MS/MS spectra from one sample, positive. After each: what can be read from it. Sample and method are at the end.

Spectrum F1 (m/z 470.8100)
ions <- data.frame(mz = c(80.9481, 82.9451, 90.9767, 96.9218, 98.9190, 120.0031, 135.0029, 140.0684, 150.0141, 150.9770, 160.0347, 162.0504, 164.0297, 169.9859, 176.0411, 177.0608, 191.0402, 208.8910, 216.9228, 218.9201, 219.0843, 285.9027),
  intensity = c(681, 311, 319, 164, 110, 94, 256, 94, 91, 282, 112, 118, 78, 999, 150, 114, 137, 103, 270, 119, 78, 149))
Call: Likely inorganic or metal-containing ion. Confidence 0.80. RT 16 s.

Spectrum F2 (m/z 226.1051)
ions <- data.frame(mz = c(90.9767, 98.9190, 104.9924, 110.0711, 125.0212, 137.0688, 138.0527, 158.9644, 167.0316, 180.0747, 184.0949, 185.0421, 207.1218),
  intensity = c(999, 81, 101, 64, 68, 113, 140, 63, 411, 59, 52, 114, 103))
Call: Best ion formula, uncertain: C9H17NNaO4+. Much of the strong signal is not assigned to this ion. RT 17 s.

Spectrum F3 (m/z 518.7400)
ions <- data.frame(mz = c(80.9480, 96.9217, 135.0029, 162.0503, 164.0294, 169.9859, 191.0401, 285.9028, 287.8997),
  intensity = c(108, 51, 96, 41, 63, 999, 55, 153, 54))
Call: Likely inorganic or metal-containing ion. Confidence 0.80. RT 17 s.

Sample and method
Sample origin: Mus musculus
Instrument: Q Exactive
Study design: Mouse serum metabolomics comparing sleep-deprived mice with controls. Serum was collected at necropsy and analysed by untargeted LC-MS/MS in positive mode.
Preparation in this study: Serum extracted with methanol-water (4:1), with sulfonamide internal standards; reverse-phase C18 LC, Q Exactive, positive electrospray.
Strain: C57BL/6N
Extract: methanol-water (4:1)
Treatment: sleep deprivation
Method: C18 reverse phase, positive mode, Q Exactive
Material: serum
Dataset: ONR Primary - plasma
MassIVE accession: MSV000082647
